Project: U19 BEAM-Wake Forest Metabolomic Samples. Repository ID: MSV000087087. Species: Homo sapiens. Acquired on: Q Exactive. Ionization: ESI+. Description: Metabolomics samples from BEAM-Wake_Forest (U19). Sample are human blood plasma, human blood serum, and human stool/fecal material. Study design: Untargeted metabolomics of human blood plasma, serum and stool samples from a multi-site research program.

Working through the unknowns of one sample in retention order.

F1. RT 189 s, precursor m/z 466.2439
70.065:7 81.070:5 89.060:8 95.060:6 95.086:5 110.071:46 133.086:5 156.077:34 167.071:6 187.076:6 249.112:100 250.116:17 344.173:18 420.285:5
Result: Tentative composition C24H36NO8+. The call may need more than this one scan.

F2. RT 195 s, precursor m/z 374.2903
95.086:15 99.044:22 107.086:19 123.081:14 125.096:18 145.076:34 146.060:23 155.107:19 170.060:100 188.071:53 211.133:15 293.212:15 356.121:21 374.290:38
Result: Tentative composition C20H40NO5+.
Peak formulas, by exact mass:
  m/z 95.086 C7H11+
  m/z 99.044 C5H7O2+
  m/z 107.086 C8H11+
  m/z 123.081 C8H11O+
  m/z 125.096 C8H13O+
  m/z 146.060 C9H8NO+
  m/z 155.107 C9H15O2+
  m/z 293.212 C18H29O3+ (C2H11NO2 lost)
  m/z 374.290 C20H40NO5+ (precursor)

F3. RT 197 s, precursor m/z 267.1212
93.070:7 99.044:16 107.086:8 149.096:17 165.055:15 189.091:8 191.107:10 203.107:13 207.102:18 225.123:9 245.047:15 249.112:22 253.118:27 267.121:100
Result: By mass alone: 149.096 C10H13O+, 107.086 C8H11+, 99.044 C5H7O2+, 93.070 C7H9+.

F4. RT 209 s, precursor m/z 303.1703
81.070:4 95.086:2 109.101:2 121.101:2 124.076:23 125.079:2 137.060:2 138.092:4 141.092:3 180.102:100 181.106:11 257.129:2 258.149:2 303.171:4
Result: Tentative composition C17H23N2O3+.
Peak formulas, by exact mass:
  m/z 81.070 C6H9+
  m/z 124.076 C7H10NO+ (C10H13NO2 lost)
  m/z 180.102 C10H14NO2+ (C7H9NO lost)
  m/z 303.171 C17H23N2O3+ (precursor)

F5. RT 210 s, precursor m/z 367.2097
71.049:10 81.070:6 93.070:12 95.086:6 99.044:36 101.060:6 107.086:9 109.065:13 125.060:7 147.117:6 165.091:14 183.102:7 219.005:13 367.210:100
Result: By mass alone: 165.091 C10H13O2+, 147.117 C11H15+, 125.060 C7H9O2+, 109.065 C7H9O+, 107.086 C8H11+, 101.060 C5H9O2+, 99.044 C5H7O2+, 95.086 C7H11+, 93.070 C7H9+, 81.070 C6H9+, 71.049 C4H7O+.

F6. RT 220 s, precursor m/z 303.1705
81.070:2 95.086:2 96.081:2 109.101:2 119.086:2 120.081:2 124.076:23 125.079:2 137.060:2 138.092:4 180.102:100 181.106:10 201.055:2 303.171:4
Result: Tentative composition C17H23N2O3+.
Peak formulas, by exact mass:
  m/z 124.076 C7H10NO+ (C10H13NO2 lost)
  m/z 180.102 C10H14NO2+ (C7H9NO lost)
  m/z 303.171 C17H23N2O3+ (precursor)

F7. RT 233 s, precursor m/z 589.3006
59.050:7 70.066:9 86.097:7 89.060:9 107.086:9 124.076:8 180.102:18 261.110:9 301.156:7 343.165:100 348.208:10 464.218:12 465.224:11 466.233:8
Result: Tentative composition C33H41N4O6+. This scan alone may not settle the call.
Peak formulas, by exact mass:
  m/z 59.050 C3H7O+
  m/z 70.066 C4H8N+
  m/z 86.097 C5H12N+
  m/z 107.086 C8H11+
  m/z 124.076 C7H10NO+
  m/z 180.102 C10H14NO2+
  m/z 301.156 C17H21N2O3+
  m/z 343.165 C19H23N2O4+
  m/z 348.208 C22H26N3O+
  m/z 464.218 C26H30N3O5+ (C7H11NO lost)

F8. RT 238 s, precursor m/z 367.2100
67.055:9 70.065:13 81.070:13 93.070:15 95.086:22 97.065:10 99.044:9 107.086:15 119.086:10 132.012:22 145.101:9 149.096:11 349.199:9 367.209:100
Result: Losses from the precursor: H2O to 349.199. By mass alone: 149.096 C10H13O+, 145.101 C11H13+, 119.086 C9H11+, 107.086 C8H11+, 99.044 C5H7O2+, 97.065 C6H9O+, 95.086 C7H11+, 93.070 C7H9+, 81.070 C6H9+, 70.065 C4H8N+, 67.055 C5H7+.
